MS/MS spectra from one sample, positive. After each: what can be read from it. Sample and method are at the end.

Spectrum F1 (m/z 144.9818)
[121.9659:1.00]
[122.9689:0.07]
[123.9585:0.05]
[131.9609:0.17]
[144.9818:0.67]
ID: Likely inorganic or metal-containing ion. Observed at 14.1 min.

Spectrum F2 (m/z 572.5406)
[95.0852:0.07] (C7H11+)
[97.1017:0.05] (C7H13+)
[101.0714:0.08]
[119.0847:0.06] (C9H11+)
[121.0648:0.49] (C8H9O+)
[123.0426:0.04]
[123.1183:0.04]
[124.0054:0.04]
[138.0910:0.36] (C8H12NO+)
[139.0973:0.04]
[164.0828:0.04]
[190.1525:0.04]
[204.1028:0.04]
[205.1573:0.05]
[223.0918:0.04]
[242.2409:0.04]
[282.2795:0.04] (C18H36NO+)
[304.1470:0.04]
[331.2794:0.04]
[331.9365:0.05]
[364.0946:0.05]
[408.3665:0.04]
[453.4448:0.04] (C33H57+)
[495.3878:0.04]
[531.3291:0.04]
[537.5005:0.05] (C38H65O+)
[551.2323:0.04]
[551.9831:0.04]
[555.4833:0.04]
[569.4332:0.05]
[569.4944:0.09]
[570.2672:0.05]
[570.4504:0.37]
[570.5166:0.04]
[570.5935:0.04]
[572.5403:1.00] (C38H70NO2+ (precursor))
ID: Tentatively N-[2-(4-hydroxyphenyl)ethyl]triacontanamide, CCCCCCCCCCCCCCCCCCCCCCCCCCCCCC(=O)NCCc1ccc(O)cc1 or a related isomer (C38H69NO2, [M+H]+). Class: Phenols. Observed at 14.1 min.

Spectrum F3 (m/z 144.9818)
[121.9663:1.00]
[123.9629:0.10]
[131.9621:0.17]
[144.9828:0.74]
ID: Likely inorganic or metal-containing ion. Observed at 14.1 min.

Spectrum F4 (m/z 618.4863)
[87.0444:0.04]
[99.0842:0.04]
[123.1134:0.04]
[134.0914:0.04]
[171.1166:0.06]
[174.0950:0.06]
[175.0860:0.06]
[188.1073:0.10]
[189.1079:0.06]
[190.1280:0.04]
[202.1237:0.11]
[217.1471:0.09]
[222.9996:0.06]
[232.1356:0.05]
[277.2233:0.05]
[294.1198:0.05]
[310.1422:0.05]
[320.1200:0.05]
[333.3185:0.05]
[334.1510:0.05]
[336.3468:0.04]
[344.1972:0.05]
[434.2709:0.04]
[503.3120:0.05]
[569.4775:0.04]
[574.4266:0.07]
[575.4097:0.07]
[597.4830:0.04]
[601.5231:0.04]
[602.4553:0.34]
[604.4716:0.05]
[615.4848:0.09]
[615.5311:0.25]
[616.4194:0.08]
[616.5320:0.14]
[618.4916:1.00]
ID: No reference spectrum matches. No confident formula. By mass alone: 171.1166 C13H15+, 87.0444 C4H7O2+. Observed at 14.1 min.

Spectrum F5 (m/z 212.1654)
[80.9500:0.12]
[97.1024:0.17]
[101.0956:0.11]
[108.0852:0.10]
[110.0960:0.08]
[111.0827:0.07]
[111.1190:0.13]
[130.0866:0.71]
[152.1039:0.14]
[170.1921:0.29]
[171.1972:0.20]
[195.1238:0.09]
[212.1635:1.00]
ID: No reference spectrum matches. No confident formula. By mass alone: 130.0866 C6H12NO2+, 110.0960 C7H12N+, 101.0956 C6H13O+. Observed at 14.1 min.

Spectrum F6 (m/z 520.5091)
[234.1478:0.06]
[280.2636:1.00] (C18H34NO+)
[281.2674:0.24]
[520.5088:0.20] (C34H66NO2+ (precursor))
ID: Best ion formula, uncertain: C34H66NO2+. This ion alone may not settle the call. Observed at 14.2 min.

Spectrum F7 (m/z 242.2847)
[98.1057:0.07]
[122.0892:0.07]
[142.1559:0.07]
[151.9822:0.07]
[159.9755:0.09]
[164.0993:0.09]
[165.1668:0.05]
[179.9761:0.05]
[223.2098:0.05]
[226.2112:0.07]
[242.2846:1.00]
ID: Best ion formula, uncertain: C16H36N+. A better scan would help confirm this. Observed at 14.2 min.

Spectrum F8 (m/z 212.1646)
[125.1227:0.10]
[129.0331:0.06]
[130.0867:0.82] (C6H12NO2+)
[153.1663:0.12]
[170.1902:0.53]
[212.1639:1.00] (C12H22NO2+ (precursor))
ID: C12H22NO2+; most likely C12H21NO2 as [M+H]+. No structure assigned. A better scan would help confirm this. Observed at 14.2 min.
Candidates for C12H21NO2 [M+H]+, with the chance of each: 0.45 1-(cyclohexylamino)cyclopentane-1-carboxylic acid, O=C(O)C1(NC2CCCCC2)CCCC1; 0.04 cyclohexyl piperidine-2-carboxylate, O=C(OC1CCCCC1)C1CCCCN1; 0.51 something else

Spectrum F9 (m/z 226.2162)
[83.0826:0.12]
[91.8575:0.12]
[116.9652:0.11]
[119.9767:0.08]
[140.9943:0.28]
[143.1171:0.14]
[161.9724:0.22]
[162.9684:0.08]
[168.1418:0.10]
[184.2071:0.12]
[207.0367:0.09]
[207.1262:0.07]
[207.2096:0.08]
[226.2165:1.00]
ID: Best ion formula, uncertain: C14H28NO+. This spectrum alone may not be enough to confirm it. Observed at 14.2 min.

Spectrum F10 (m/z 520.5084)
[280.2626:1.00] (C18H34NO+)
[281.2682:0.23]
[520.5093:0.18] (C34H66NO2+ (precursor))
ID: Best ion formula, uncertain: C34H66NO2+. Observed at 14.3 min.

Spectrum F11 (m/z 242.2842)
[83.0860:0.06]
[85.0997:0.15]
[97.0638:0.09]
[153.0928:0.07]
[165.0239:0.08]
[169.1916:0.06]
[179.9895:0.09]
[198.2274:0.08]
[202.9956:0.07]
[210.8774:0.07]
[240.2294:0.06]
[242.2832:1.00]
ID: Best ion formula, uncertain: C16H36N+. Observed at 14.3 min.

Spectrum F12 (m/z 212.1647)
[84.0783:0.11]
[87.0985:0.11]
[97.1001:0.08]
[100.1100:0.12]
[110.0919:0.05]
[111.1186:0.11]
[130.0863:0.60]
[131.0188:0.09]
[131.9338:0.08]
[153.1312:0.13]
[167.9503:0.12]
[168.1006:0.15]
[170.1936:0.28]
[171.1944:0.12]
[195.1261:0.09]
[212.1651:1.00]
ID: C12H22NO2+; most likely C12H21NO2 as [M+H]+. No structure assigned. Observed at 14.3 min.

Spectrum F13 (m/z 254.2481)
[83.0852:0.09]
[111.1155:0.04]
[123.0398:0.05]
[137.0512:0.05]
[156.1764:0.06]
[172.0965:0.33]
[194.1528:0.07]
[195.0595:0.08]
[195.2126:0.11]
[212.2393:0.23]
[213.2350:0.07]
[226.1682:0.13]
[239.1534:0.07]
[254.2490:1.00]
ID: Best ion formula, uncertain: C16H32NO+. A better scan would help confirm this. Observed at 14.3 min.

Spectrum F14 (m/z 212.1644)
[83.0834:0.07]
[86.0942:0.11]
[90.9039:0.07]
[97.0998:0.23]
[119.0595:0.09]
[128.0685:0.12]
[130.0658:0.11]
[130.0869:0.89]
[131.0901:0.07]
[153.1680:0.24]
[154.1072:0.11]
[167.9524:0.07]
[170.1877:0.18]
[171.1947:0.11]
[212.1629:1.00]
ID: Composition C12H22NO2+; not identified further. A better scan would help confirm this. Observed at 14.3 min.

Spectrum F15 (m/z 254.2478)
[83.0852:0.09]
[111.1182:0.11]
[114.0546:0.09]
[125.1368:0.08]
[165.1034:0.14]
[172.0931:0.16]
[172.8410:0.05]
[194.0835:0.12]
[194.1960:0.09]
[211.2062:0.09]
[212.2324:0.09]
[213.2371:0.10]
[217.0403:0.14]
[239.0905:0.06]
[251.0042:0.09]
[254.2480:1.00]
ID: Best ion formula, uncertain: C16H32NO+. A better scan would help confirm this. Observed at 14.3 min.

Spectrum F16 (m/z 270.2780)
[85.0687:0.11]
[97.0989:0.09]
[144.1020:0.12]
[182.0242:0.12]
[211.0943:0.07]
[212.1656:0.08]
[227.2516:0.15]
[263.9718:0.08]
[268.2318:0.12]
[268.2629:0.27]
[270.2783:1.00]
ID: Best ion formula, uncertain: C17H36NO+. A better scan would help confirm this. Observed at 14.3 min.

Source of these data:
Organism: Mus musculus
Instrument: Bruker impact HD (Q-TOF)
Preparation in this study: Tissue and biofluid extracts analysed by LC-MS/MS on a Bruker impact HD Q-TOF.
Time: embryonic day 17.5
Study: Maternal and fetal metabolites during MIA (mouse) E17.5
